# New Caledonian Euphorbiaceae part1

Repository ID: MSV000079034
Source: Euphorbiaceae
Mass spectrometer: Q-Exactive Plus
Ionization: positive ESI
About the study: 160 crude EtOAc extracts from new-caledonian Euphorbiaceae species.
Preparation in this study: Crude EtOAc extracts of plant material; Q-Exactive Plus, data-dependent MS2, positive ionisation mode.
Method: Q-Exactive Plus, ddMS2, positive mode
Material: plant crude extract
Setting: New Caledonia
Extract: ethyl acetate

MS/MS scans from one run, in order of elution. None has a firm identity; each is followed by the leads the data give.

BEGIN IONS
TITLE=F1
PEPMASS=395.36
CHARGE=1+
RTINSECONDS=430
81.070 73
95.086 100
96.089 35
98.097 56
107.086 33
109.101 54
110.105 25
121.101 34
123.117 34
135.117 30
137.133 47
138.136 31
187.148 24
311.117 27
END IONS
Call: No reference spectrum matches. Formula: undetermined. Low-mass fragments fit 137.133 C10H17+, 109.101 C8H13+, 107.086 C8H11+, 98.097 C6H12N+, 95.086 C7H11+, 81.070 C6H9+.

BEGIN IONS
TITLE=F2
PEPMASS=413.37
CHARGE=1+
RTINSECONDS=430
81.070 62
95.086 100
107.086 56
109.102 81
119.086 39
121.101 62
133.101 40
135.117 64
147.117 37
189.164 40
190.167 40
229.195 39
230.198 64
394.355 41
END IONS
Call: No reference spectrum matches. Formula: undetermined. Low-mass fragments fit 119.086 C9H11+, 109.102 C8H13+, 107.086 C8H11+, 95.086 C7H11+, 81.070 C6H9+.

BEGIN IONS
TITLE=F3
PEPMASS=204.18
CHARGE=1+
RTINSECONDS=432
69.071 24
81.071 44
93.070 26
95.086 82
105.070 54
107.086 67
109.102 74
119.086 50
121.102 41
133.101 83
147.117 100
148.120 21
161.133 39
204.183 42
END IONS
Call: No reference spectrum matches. Formula: undetermined.

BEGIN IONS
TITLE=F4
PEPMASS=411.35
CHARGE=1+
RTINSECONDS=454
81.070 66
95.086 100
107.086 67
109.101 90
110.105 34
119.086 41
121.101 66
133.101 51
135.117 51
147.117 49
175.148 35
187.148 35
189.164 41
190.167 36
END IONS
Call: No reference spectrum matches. Formula: undetermined. Low-mass fragments fit 119.086 C9H11+, 109.101 C8H13+, 107.086 C8H11+, 95.086 C7H11+, 81.070 C6H9+.

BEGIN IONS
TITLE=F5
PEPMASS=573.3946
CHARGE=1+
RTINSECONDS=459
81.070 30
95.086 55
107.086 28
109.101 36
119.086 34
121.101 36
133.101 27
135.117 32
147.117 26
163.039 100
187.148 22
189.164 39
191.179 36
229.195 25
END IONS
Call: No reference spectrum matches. Formula: undetermined. Low-mass fragments fit 119.086 C9H11+, 109.101 C8H13+, 107.086 C8H11+, 95.086 C7H11+, 81.070 C6H9+.

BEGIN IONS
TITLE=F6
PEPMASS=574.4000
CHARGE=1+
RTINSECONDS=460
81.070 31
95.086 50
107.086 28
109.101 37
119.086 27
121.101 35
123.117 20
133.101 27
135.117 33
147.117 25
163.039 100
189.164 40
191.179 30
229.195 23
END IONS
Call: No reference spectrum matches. Formula: undetermined. Low-mass fragments fit 119.086 C9H11+, 109.101 C8H13+, 107.086 C8H11+, 95.086 C7H11+, 81.070 C6H9+.

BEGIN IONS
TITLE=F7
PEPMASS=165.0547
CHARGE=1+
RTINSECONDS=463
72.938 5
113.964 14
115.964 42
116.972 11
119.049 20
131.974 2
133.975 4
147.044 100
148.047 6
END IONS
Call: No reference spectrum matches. Formula: undetermined.

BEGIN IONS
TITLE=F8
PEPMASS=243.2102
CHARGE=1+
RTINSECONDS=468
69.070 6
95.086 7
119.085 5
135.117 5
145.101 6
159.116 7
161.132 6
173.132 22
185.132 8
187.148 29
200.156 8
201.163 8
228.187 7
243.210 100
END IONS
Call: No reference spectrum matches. Formula: undetermined. Low-mass fragments fit 119.085 C9H11+, 95.086 C7H11+, 69.070 C5H9+.

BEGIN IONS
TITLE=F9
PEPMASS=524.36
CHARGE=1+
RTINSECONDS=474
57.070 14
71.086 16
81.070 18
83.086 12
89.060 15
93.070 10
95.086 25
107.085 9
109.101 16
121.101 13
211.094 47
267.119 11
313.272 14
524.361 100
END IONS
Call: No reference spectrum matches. Formula: undetermined. Low-mass fragments fit 109.101 C8H13+, 107.085 C8H11+, 95.086 C7H11+, 93.070 C7H9+, 89.060 C4H9O2+, 83.086 C6H11+, 81.070 C6H9+, 71.086 C5H11+, 57.070 C4H9+. Possible markers: 89.060 (polyethylene glycol unit).

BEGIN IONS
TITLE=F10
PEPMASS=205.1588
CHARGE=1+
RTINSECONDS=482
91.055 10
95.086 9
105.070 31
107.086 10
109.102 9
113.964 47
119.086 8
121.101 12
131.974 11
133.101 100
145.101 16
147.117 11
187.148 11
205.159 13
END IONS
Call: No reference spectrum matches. Formula: undetermined. Low-mass fragments fit 119.086 C9H11+, 109.102 C8H13+, 107.086 C8H11+, 105.070 C8H9+, 95.086 C7H11+, 91.055 C7H7+.

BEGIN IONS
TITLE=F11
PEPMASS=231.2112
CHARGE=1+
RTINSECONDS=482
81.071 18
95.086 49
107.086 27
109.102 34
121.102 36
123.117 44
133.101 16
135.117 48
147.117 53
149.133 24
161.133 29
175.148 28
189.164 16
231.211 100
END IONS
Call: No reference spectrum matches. Formula: undetermined. Low-mass fragments fit 109.102 C8H13+, 107.086 C8H11+, 95.086 C7H11+, 81.071 C6H9+.

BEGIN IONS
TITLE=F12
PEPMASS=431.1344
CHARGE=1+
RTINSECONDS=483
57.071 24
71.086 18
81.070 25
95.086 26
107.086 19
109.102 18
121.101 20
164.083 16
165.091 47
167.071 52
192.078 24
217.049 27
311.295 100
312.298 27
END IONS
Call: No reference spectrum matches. Formula: undetermined. Low-mass fragments fit 109.102 C8H13+, 107.086 C8H11+, 95.086 C7H11+, 81.070 C6H9+, 71.086 C5H11+.

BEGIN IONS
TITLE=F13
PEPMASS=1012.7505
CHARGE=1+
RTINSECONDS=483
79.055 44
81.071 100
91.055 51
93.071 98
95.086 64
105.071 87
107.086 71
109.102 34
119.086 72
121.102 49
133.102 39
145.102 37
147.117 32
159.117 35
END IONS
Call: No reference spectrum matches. Formula: undetermined. Low-mass fragments fit 119.086 C9H11+, 109.102 C8H13+, 107.086 C8H11+, 105.071 C8H9+, 95.086 C7H11+, 93.071 C7H9+.

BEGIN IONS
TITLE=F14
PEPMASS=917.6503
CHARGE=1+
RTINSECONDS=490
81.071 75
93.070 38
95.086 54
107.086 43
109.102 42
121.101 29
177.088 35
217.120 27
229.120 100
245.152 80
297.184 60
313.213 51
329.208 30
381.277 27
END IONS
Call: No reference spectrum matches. Formula: undetermined. Low-mass fragments fit 109.102 C8H13+, 107.086 C8H11+, 95.086 C7H11+, 93.070 C7H9+, 81.071 C6H9+.

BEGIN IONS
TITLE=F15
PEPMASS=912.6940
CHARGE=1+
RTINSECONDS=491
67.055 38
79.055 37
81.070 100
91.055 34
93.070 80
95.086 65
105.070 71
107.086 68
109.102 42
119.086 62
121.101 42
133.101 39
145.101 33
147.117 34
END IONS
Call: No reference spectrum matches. Formula: undetermined. Low-mass fragments fit 119.086 C9H11+, 109.102 C8H13+, 107.086 C8H11+, 105.070 C8H9+, 95.086 C7H11+, 93.070 C7H9+, 91.055 C7H7+, 81.070 C6H9+, 79.055 C6H7+, 67.055 C5H7+. Possible markers: 91.055 (benzyl or tropylium).

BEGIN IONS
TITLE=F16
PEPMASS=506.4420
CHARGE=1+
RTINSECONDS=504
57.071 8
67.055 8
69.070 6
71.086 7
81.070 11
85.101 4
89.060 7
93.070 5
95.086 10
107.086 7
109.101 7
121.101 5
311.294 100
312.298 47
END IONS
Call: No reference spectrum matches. Formula: undetermined. Low-mass fragments fit 109.101 C8H13+, 107.086 C8H11+, 95.086 C7H11+, 93.070 C7H9+, 89.060 C4H9O2+, 81.070 C6H9+, 71.086 C5H11+, 69.070 C5H9+, 67.055 C5H7+, 57.071 C4H9+.

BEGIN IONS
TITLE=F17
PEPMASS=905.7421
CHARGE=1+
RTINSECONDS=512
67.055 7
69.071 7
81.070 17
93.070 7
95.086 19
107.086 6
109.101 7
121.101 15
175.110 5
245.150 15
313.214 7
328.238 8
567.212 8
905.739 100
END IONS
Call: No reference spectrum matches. Formula: undetermined. Low-mass fragments fit 109.101 C8H13+, 107.086 C8H11+, 95.086 C7H11+, 93.070 C7H9+, 81.070 C6H9+, 69.071 C5H9+, 67.055 C5H7+.

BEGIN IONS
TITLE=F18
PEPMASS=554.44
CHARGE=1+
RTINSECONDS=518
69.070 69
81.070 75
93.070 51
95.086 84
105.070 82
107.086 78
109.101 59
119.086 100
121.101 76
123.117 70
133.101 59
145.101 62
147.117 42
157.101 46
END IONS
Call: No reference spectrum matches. Formula: undetermined. Low-mass fragments fit 157.101 C12H13+, 119.086 C9H11+, 109.101 C8H13+, 107.086 C8H11+, 105.070 C8H9+, 95.086 C7H11+, 93.070 C7H9+, 81.070 C6H9+, 69.070 C5H9+.

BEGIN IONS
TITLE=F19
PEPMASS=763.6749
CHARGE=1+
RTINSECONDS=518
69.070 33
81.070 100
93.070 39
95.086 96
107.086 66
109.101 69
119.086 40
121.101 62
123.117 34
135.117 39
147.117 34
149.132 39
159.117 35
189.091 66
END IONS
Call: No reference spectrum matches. Formula: undetermined. Low-mass fragments fit 119.086 C9H11+, 109.101 C8H13+, 107.086 C8H11+, 95.086 C7H11+, 93.070 C7H9+, 81.070 C6H9+, 69.070 C5H9+.

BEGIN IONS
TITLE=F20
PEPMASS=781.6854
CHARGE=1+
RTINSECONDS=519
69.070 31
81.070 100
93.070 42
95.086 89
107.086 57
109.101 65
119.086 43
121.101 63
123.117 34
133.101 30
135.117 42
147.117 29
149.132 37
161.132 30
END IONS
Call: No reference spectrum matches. Formula: undetermined. Low-mass fragments fit 119.086 C9H11+, 109.101 C8H13+, 107.086 C8H11+, 95.086 C7H11+, 93.070 C7H9+, 81.070 C6H9+, 69.070 C5H9+.

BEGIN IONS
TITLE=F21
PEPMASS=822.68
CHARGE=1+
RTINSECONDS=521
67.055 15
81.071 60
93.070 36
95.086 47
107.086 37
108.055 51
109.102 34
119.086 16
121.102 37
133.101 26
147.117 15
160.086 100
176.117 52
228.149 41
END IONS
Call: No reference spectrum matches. Formula: undetermined. Low-mass fragments fit 119.086 C9H11+, 109.102 C8H13+, 108.055 C5H6N3+, 107.086 C8H11+, 95.086 C7H11+, 93.070 C7H9+, 81.071 C6H9+, 67.055 C5H7+.

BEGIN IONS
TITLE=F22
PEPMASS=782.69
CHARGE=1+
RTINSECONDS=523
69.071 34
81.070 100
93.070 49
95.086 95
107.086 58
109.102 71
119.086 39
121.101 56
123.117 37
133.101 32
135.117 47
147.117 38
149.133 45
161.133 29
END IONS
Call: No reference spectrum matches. Formula: undetermined. Low-mass fragments fit 119.086 C9H11+, 109.102 C8H13+, 107.086 C8H11+, 95.086 C7H11+, 93.070 C7H9+, 81.070 C6H9+, 69.071 C5H9+.

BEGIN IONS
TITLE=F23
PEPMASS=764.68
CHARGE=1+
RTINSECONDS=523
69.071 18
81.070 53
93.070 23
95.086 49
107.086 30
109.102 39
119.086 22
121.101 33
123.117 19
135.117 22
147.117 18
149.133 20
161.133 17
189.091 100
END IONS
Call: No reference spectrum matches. Formula: undetermined. Low-mass fragments fit 119.086 C9H11+, 109.102 C8H13+, 107.086 C8H11+, 95.086 C7H11+, 93.070 C7H9+, 81.070 C6H9+, 69.071 C5H9+.

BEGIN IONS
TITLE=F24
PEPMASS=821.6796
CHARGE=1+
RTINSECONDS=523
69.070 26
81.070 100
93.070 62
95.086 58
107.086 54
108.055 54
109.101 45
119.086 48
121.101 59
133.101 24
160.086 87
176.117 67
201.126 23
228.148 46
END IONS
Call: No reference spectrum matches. Formula: undetermined. Low-mass fragments fit 119.086 C9H11+, 109.101 C8H13+, 107.086 C8H11+, 95.086 C7H11+, 93.070 C7H9+, 81.070 C6H9+, 69.070 C5H9+.

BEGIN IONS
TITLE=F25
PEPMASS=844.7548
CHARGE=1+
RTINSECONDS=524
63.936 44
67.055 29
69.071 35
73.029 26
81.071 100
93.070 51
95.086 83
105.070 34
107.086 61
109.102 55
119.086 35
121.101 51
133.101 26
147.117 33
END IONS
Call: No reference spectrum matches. Formula: undetermined. Low-mass fragments fit 119.086 C9H11+, 109.102 C8H13+, 107.086 C8H11+, 105.070 C8H9+, 95.086 C7H11+, 93.070 C7H9+, 81.071 C6H9+, 73.029 C3H5O2+, 69.071 C5H9+, 67.055 C5H7+.

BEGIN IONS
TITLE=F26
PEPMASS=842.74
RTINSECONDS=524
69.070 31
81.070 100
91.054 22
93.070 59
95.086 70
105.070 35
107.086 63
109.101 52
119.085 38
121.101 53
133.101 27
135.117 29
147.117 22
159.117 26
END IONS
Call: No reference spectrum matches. Formula: undetermined. Low-mass fragments fit 119.085 C9H11+, 109.101 C8H13+, 107.086 C8H11+, 105.070 C8H9+, 95.086 C7H11+, 93.070 C7H9+, 91.054 C7H7+, 81.070 C6H9+, 69.070 C5H9+. Possible markers: 91.054 (benzyl or tropylium).

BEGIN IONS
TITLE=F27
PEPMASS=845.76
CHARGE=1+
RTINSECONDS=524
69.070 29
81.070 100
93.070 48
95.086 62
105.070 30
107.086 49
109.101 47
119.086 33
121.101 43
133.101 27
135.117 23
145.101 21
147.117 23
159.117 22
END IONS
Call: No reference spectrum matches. Formula: undetermined. Low-mass fragments fit 119.086 C9H11+, 109.101 C8H13+, 107.086 C8H11+, 105.070 C8H9+, 95.086 C7H11+, 93.070 C7H9+, 81.070 C6H9+, 69.070 C5H9+.

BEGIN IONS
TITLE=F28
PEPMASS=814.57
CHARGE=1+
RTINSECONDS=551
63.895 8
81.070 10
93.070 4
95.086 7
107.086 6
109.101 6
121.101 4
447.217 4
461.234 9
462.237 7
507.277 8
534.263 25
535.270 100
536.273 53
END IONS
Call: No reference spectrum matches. Formula: undetermined. Low-mass fragments fit 109.101 C8H13+, 107.086 C8H11+, 95.086 C7H11+, 81.070 C6H9+.

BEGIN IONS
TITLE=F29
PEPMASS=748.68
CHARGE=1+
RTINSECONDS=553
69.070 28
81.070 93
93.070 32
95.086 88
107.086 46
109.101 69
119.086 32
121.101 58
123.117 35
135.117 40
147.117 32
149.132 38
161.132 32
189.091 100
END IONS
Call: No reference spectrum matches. Formula: undetermined. Low-mass fragments fit 119.086 C9H11+, 109.101 C8H13+, 107.086 C8H11+, 95.086 C7H11+, 93.070 C7H9+, 81.070 C6H9+, 69.070 C5H9+.
